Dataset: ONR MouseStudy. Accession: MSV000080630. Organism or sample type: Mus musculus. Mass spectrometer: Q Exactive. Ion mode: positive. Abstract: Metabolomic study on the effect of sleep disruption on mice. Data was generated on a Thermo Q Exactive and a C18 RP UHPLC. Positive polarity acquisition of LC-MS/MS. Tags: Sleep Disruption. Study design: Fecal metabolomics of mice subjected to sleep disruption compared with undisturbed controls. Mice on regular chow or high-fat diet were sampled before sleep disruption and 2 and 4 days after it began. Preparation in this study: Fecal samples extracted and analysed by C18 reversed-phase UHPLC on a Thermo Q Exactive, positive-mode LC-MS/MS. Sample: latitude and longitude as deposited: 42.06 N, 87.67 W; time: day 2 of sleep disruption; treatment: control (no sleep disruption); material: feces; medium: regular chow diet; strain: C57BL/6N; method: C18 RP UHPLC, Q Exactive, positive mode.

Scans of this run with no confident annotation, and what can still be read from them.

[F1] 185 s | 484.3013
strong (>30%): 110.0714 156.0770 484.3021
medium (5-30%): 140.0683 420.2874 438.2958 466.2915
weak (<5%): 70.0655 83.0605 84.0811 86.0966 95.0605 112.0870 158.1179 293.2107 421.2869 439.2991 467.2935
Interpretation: Ion C24H42N3O7+, likely [M+H]+ of C24H41N3O7; structure open. Class: Carboxylic acids and derivatives. A better scan would help confirm this. (p = 0.77).
Peaks:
  70.0655 = C4H8N+
  83.0605 = C4H7N2+
  84.0811 = C5H10N+
  86.0966 = C5H12N+
  95.0605 = C5H7N2+
  110.0714 = C5H8N3+
  112.0870 = C5H10N3+
  156.0770 = C6H10N3O2+
  158.1179 = C8H16NO2+
  293.2107 = C18H29O3+
  420.2874 = C23H38N3O4+ (CH2O2 + H2O lost)
  438.2958 = C23H40N3O5+ (CH2O2 lost)
  466.2915 = C24H40N3O6+ (H2O lost)
  484.3021 = C24H42N3O7+ (precursor)

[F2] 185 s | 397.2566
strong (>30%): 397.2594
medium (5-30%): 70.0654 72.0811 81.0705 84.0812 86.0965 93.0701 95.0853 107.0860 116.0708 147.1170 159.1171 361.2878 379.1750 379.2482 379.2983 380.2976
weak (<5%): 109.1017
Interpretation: Precursor loses H2O to 379.2482. Low-mass fragments fit 159.1171 C12H15+, 147.1170 C11H15+, 116.0708 C5H10NO2+, 109.1017 C8H13+, 107.0860 C8H11+, 95.0853 C7H11+, 93.0701 C7H9+, 86.0965 C5H12N+, 84.0812 C5H10N+, 81.0705 C6H9+, 72.0811 C4H10N+, 70.0654 C4H8N+. Often a marker: 86.0965 (leucine or isoleucine immonium), 84.0812 (lysine or pipecolate immonium), 70.0654 (proline immonium); isomers are possible.

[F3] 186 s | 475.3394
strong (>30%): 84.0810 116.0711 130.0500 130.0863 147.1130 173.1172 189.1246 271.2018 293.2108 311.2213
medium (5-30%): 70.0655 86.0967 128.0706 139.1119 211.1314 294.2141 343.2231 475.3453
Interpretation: Low-mass fragments fit 130.0500 C5H8NO3+, 116.0711 C5H10NO2+, 86.0967 C5H12N+, 84.0810 C5H10N+, 70.0655 C4H8N+. Often a marker: 86.0967 (leucine or isoleucine immonium), 84.0810 (lysine or pipecolate immonium), 70.0655 (proline immonium); isomers are possible.

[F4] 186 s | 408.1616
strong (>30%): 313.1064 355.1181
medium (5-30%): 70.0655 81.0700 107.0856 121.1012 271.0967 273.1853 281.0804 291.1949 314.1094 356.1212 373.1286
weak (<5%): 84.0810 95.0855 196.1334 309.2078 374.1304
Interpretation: Ion C20H26NO8+, likely [M+NH4]+ of C20H22O8; structure open. (p = 0.71).
Ranked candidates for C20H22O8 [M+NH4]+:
  43% COc1cc(CCC(=O)O)cc(-c2cc(CCC(=O)O)cc(OC)c2O)c1O
  5% COc1ccc(-c2c(C(=O)O)cc(OC)c(OC)c2OC)c(CCC(=O)O)c1
  52% other
Peaks:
  81.0700 = C6H9+
  95.0855 = C7H11+
  107.0856 = C8H11+
  196.1334 = C11H18NO2+
  271.0967 = C16H15O4+
  273.1853 = C18H25O2+
  281.0804 = C17H13O4+
  313.1064 = C18H17O5+ (C2H9NO3 lost)
  355.1181 = C20H19O6+ (2 H2O + NH3 lost)
  373.1286 = C20H21O7+ (H2O + NH3 lost)

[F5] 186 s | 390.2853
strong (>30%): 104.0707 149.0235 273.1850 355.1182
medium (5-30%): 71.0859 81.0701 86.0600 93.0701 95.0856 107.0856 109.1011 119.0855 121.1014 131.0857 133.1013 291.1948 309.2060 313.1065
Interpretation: Tentative composition C20H40NO6+. A better scan would help confirm this. (p = 0.67).
Peaks:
  71.0859 = C5H11+
  81.0701 = C6H9+
  86.0600 = C4H8NO+
  93.0701 = C7H9+
  95.0856 = C7H11+
  104.0707 = C4H10NO2+
  107.0856 = C8H11+
  109.1011 = C8H13+
  119.0855 = C9H11+
  131.0857 = C10H11+
  133.1013 = C10H13+
  149.0235 = C8H5O3+
  273.1850 = C18H25O2+
  291.1948 = C18H27O3+ (C2H13NO3 lost)
  309.2060 = C18H29O4+ (C2H11NO2 lost)

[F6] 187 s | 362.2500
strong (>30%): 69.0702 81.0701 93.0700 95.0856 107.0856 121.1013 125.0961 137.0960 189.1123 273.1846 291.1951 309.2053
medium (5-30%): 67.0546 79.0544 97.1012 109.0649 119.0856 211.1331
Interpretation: Ion C18H36NO6+, likely [M+NH4]+ of C18H32O6; structure open. A better scan would help confirm this. (p = 0.82).
Ranked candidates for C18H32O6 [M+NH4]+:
  10% delta14-10-PhytoF, CCC(O)C=CC1OC(C(O)CCCCCCCC(=O)O)CC1O
  5% delta14-9-PhytoF, CCC(O)C=CC(O)C1CC(O)C(CCCCCCCC(=O)O)O1
  5% FA 18:2+4O, CCC(O)C1CC(O)C(C=CC(O)CCCCCCCC(=O)O)O1
  4% delta10-13-PhytoF, CCC1OC(C(O)C=CC(O)CCCCCCCC(=O)O)CC1O
  76% other
Peaks:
  67.0546 = C5H7+
  69.0702 = C5H9+
  79.0544 = C6H7+
  81.0701 = C6H9+
  93.0700 = C7H9+
  95.0856 = C7H11+
  97.1012 = C7H13+
  107.0856 = C8H11+
  109.0649 = C7H9O+
  119.0856 = C9H11+
  125.0961 = C8H13O+
  137.0960 = C9H13O+
  189.1123 = C9H17O4+
  273.1846 = C18H25O2+ (H11NO4 lost)
  291.1951 = C18H27O3+ (H9NO3 lost)
  309.2053 = C18H29O4+ (2 H2O + NH3 lost)

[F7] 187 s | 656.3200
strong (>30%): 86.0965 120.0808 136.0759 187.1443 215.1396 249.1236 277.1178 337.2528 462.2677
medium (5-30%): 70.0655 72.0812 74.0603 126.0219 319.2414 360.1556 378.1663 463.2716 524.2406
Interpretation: Low-mass fragments fit 120.0808 C8H10N+, 86.0965 C5H12N+, 74.0603 C3H8NO+, 72.0812 C4H10N+, 70.0655 C4H8N+. Often a marker: 120.0808 (phenylalanine immonium), 86.0965 (leucine or isoleucine immonium), 70.0655 (proline immonium); isomers are possible.

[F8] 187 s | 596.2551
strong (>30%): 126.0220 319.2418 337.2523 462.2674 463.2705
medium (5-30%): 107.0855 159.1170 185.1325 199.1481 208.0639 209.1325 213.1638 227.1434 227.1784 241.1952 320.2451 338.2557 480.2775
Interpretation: Tentatively 3-Sulfocholyltaurine, CC(CCC(=O)NCCS(=O)(=O)O)C1CCC2C3C(O)CC4CC(OS(=O)(=O)O)CCC4(C)C3CC(O)C12C or a related isomer (C26H45NO10S2, [M+H]+). Class: Steroids and steroid derivatives. (p = 0.52).
Ranked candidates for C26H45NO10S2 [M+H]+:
  40% 3-Sulfocholyltaurine, CC(CCC(=O)NCCS(=O)(=O)O)C1CCC2C3C(O)CC4CC(OS(=O)(=O)O)CCC4(C)C3CC(O)C12C
  13% CC(CCC(=O)NCCS(=O)(=O)O)C1CCC2C3C(OS(=O)(=O)O)CC4CC(O)CCC4(C)C3CC(O)C12C
  6% CC(CCC(=O)NCCS(=O)(=O)O)C1CCC2C3C(OS(=O)(=O)O)C(O)C4CC(O)CCC4(C)C3CCC12C
  41% other
Peaks:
  107.0855 = C8H11+
  126.0220 = C2H8NO3S+
  159.1170 = C12H15+
  185.1325 = C14H17+
  199.1481 = C15H19+
  208.0639 = C7H14NO4S+
  209.1325 = C16H17+
  213.1638 = C16H21+
  227.1434 = C16H19O+
  227.1784 = C17H23+
  241.1952 = C18H25+
  319.2418 = C24H31+
  337.2523 = C24H33O+

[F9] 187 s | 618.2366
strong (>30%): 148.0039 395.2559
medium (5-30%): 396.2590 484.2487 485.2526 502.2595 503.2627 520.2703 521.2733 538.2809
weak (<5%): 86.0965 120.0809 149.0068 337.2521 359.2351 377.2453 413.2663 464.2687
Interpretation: Tentatively 3-Sulfocholyltaurine, CC(CCC(=O)NCCS(=O)(=O)O)C1CCC2C3C(O)CC4CC(OS(=O)(=O)O)CCC4(C)C3CC(O)C12C or a related isomer (C26H45NO10S2, [M+Na]+). Class: Steroids and steroid derivatives. (p = 0.52).
Ranked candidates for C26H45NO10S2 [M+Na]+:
  14% 3-Sulfocholyltaurine, CC(CCC(=O)NCCS(=O)(=O)O)C1CCC2C3C(O)CC4CC(OS(=O)(=O)O)CCC4(C)C3CC(O)C12C
  9% CC(CCC(=O)NCCS(=O)(=O)O)C1CCC2C3C(OS(=O)(=O)O)CC4CC(O)CCC4(C)C3CC(O)C12C
  7% CC(CCC(=O)NCCS(=O)(=O)O)C1CCC2C3C(OS(=O)(=O)O)C(O)C4CC(O)CCC4(C)C3CCC12C
  70% other
Peaks:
  520.2703 = C26H43NNaO6S+ (H2O4S lost)
  538.2809 = C26H45NNaO7S+ (SO3 lost)

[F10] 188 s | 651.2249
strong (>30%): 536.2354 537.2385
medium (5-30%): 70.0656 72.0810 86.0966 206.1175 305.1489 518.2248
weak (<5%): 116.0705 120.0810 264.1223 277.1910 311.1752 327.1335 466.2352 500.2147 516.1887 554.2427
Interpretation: Low-mass fragments fit 86.0966 C5H12N+, 72.0810 C4H10N+, 70.0656 C4H8N+. Often a marker: 86.0966 (leucine or isoleucine immonium); isomers are possible.

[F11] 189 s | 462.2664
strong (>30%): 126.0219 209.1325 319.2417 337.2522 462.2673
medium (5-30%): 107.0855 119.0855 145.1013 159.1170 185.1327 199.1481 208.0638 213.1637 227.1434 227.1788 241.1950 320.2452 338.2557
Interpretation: Tentative composition C26H40NO4S+. (p = 0.64).
Peaks:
  107.0855 = C8H11+
  119.0855 = C9H11+
  126.0219 = C2H8NO3S+
  145.1013 = C11H13+
  159.1170 = C12H15+
  185.1327 = C14H17+
  199.1481 = C15H19+
  208.0638 = C7H14NO4S+
  209.1325 = C16H17+
  213.1637 = C16H21+
  227.1434 = C16H19O+
  227.1788 = C17H23+
  241.1950 = C18H25+
  319.2417 = C24H31+
  337.2522 = C24H33O+
  462.2673 = C26H40NO4S+ (precursor)

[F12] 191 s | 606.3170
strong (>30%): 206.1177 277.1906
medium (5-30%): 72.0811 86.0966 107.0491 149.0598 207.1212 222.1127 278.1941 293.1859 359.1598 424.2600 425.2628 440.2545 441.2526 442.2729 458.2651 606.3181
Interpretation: Tentative composition C34H44N3O7+. (p = 0.62).
Ranked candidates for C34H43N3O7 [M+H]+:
  6% O=C(CCc1ccc(O)cc1)NCCCCN(CCCNC(=O)CCc1ccc(O)cc1)C(=O)CCc1ccc(O)c(O)c1 (in silico)
  4% O=C(CCc1ccc(O)c(O)c1)NCCCCN(CCCNC(=O)CCc1ccc(O)cc1)C(=O)CCc1ccc(O)cc1 (in silico)
  90% other
Peaks:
  72.0811 = C4H10N+
  86.0966 = C5H12N+
  107.0491 = C7H7O+
  149.0598 = C9H9O2+
  206.1177 = C12H16NO2+
  222.1127 = C12H16NO3+
  277.1906 = C16H25N2O2+
  293.1859 = C16H25N2O3+
  359.1598 = C19H23N2O5+
  424.2600 = C25H34N3O3+
  440.2545 = C25H34N3O4+
  441.2526 = C29H33N2O2+
  458.2651 = C25H36N3O5+
  606.3181 = C34H44N3O7+ (precursor)

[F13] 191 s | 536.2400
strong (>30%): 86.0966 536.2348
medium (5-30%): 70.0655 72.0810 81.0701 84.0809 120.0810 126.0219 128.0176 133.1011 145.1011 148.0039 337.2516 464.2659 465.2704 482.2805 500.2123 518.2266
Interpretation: Low-mass fragments fit 145.1011 C11H13+, 133.1011 C10H13+, 120.0810 C8H10N+, 86.0966 C5H12N+, 84.0809 C5H10N+, 81.0701 C6H9+, 72.0810 C4H10N+, 70.0655 C4H8N+. Often a marker: 120.0810 (phenylalanine immonium), 86.0966 (leucine or isoleucine immonium), 84.0809 (lysine or pipecolate immonium); isomers are possible.

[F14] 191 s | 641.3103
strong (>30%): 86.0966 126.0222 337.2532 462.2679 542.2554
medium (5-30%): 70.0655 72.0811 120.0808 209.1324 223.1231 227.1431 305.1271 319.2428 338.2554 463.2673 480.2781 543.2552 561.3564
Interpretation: Precursor loses SO3 to 561.3564. Low-mass fragments fit 120.0808 C8H10N+, 86.0966 C5H12N+, 72.0811 C4H10N+, 70.0655 C4H8N+. Often a marker: 120.0808 (phenylalanine immonium), 86.0966 (leucine or isoleucine immonium), 70.0655 (proline immonium); isomers are possible.

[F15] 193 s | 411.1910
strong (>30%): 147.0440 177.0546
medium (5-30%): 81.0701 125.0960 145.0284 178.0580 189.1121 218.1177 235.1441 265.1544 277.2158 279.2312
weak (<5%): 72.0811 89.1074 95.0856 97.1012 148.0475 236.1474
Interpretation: [M+H]+ of C23H26N2O5, probably COc1cc(C=CC(=O)NCCCCNC(=O)C=Cc2ccc(O)cc2)ccc1O. Class: Cinnamic acids and derivatives. (p = 0.71).
Ranked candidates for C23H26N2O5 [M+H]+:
  71% COc1cc(C=CC(=O)NCCCCNC(=O)C=Cc2ccc(O)cc2)ccc1O
  4% Coumaroyl feruloylputrescine, COc1cc(C=CC(=O)N(CCCCN)C(=O)C=Cc2ccc(O)cc2)ccc1O
  25% other
Peaks:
  81.0701 = C6H9+
  95.0856 = C7H11+
  125.0960 = C8H13O+
  145.0284 = C9H5O2+
  147.0440 = C9H7O2+ coumaroyl acylium
  177.0546 = C10H9O3+ feruloyl acylium
  189.1121 = C9H17O4+
  218.1177 = C13H16NO2+ (*CCCCNC(=O)C=Cc1ccc(O)cc1)
  235.1441 = C13H19N2O2+ (*NCCCCNC(=O)C=Cc1ccc(O)cc1)
  265.1544 = C14H21N2O3+

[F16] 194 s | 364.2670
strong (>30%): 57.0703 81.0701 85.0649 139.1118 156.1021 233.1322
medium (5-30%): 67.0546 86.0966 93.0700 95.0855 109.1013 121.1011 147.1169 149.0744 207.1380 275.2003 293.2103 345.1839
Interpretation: Tentative composition C18H38NO6+. A better scan would help confirm this. (p = 0.83).
Peaks:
  57.0703 = C4H9+
  67.0546 = C5H7+
  81.0701 = C6H9+
  85.0649 = C5H9O+
  93.0700 = C7H9+
  95.0855 = C7H11+
  109.1013 = C8H13+
  139.1118 = C9H15O+
  147.1169 = C11H15+
  156.1021 = C8H14NO2+
  275.2003 = C18H27O2+ (H11NO4 lost)
  293.2103 = C18H29O3+ (H9NO3 lost)

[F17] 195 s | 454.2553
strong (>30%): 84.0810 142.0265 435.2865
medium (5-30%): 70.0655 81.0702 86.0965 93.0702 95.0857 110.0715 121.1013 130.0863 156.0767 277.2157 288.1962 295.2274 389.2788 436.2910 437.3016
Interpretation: Low-mass fragments fit 95.0857 C7H11+, 93.0702 C7H9+, 86.0965 C5H12N+, 84.0810 C5H10N+, 81.0702 C6H9+, 70.0655 C4H8N+. Often a marker: 84.0810 (lysine or pipecolate immonium); isomers are possible.

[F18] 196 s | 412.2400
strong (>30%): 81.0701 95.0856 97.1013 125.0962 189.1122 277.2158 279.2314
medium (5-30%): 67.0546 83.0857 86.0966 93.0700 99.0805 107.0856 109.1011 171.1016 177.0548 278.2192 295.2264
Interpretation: Low-mass fragments fit 109.1011 C8H13+, 107.0856 C8H11+, 97.1013 C7H13+, 95.0856 C7H11+, 93.0700 C7H9+, 86.0966 C5H12N+, 83.0857 C6H11+, 81.0701 C6H9+, 67.0546 C5H7+.

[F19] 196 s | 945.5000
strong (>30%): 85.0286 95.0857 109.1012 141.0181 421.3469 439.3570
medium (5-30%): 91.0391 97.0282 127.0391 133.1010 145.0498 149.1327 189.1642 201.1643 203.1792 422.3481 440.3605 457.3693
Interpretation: Low-mass fragments fit 149.1327 C11H17+, 133.1010 C10H13+, 109.1012 C8H13+, 95.0857 C7H11+, 91.0391 C3H7O3+, 85.0286 C4H5O2+.

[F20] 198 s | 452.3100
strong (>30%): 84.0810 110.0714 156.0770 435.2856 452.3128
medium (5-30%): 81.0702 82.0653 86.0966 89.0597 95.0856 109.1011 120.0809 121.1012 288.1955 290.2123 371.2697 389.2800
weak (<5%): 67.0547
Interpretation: Ion C24H42N3O5+, likely [M+H]+ of C24H41N3O5; structure open. (p = 0.74).
Ranked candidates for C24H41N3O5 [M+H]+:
  7% O=C(O)CCCCCCCCCCCCCCCCC(=O)NC(Cc1cnc[nH]1)C(=O)O (in silico)
  5% O=C(CCCCCCCC1OC1CCCCCCCCO)NC(Cc1cnc[nH]1)C(=O)O (in silico)
  88% other
Peaks:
  67.0547 = C5H7+
  81.0702 = C6H9+
  82.0653 = C5H8N+
  84.0810 = C5H10N+
  86.0966 = C5H12N+
  95.0856 = C7H11+
  109.1011 = C8H13+
  110.0714 = C5H8N3+
  120.0809 = C8H10N+
  156.0770 = C6H10N3O2+
  288.1955 = C18H26NO2+
  290.2123 = C18H28NO2+
  371.2697 = C23H35N2O2+ (CH7NO3 lost)
  389.2800 = C23H37N2O3+ (CH5NO2 lost)
  435.2856 = C24H39N2O5+ (NH3 lost)
  452.3128 = C24H42N3O5+ (precursor)

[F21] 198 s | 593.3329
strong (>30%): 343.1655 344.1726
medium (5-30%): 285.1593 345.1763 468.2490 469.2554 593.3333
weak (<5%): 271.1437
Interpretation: Ion C33H45N4O6+, likely [M+H]+ of C33H44N4O6; structure open. Class: Tetrapyrroles and derivatives. (p = 0.74).
Ranked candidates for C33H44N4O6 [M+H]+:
  16% CCC1=C(C)C(Cc2[nH]c(C=C3N=C(CC4NC(=O)C(C)C4CC)C(C)=C3CCC(=O)O)c(CCC(=O)O)c2C)NC1=O (in silico)
  84% other
Peaks:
  285.1593 = C17H21N2O2+
  343.1655 = C19H23N2O4+
  468.2490 = C26H34N3O5+
  469.2554 = C28H37O6+
  593.3333 = C33H45N4O6+ (precursor)

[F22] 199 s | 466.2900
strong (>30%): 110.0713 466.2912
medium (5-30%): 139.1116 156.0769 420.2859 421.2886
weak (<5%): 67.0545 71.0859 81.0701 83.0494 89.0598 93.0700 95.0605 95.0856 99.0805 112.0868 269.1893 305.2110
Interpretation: Tentative composition C24H40N3O6+. (p = 0.64).
Peaks:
  67.0545 = C5H7+
  71.0859 = C5H11+
  81.0701 = C6H9+
  83.0494 = C5H7O+
  93.0700 = C7H9+
  95.0605 = C5H7N2+
  95.0856 = C7H11+
  99.0805 = C6H11O+
  110.0713 = C5H8N3+
  112.0868 = C5H10N3+
  139.1116 = C9H15O+
  156.0769 = C6H10N3O2+
  269.1893 = C19H25O+
  305.2110 = C19H29O3+
  420.2859 = C23H38N3O4+ (CH2O2 lost)
  466.2912 = C24H40N3O6+ (precursor)

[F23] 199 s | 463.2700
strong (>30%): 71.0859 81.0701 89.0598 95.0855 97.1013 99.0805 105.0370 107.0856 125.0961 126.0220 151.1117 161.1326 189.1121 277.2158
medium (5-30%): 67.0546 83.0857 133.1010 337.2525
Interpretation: Low-mass fragments fit 161.1326 C12H17+, 133.1010 C10H13+, 107.0856 C8H11+, 97.1013 C7H13+, 95.0855 C7H11+, 89.0598 C4H9O2+, 83.0857 C6H11+, 81.0701 C6H9+, 71.0859 C5H11+, 67.0546 C5H7+. Often a marker: 89.0598 (polyethylene glycol unit); isomers are possible.

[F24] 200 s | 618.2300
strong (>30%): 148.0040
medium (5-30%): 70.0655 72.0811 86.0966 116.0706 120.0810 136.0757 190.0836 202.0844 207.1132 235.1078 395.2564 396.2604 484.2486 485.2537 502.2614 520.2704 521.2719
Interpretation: Low-mass fragments fit 120.0810 C8H10N+, 116.0706 C5H10NO2+, 86.0966 C5H12N+, 72.0811 C4H10N+, 70.0655 C4H8N+. Often a marker: 86.0966 (leucine or isoleucine immonium), 70.0655 (proline immonium); isomers are possible.

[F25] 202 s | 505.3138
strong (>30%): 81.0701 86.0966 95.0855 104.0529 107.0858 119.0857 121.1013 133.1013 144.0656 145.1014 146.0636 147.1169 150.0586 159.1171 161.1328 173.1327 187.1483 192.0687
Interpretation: Low-mass fragments fit 173.1327 C13H17+, 161.1328 C12H17+, 159.1171 C12H15+, 147.1169 C11H15+, 145.1014 C11H13+, 144.0656 C6H10NO3+, 133.1013 C10H13+, 119.0857 C9H11+, 107.0858 C8H11+, 95.0855 C7H11+, 86.0966 C5H12N+, 81.0701 C6H9+. Often a marker: 86.0966 (leucine or isoleucine immonium); isomers are possible.
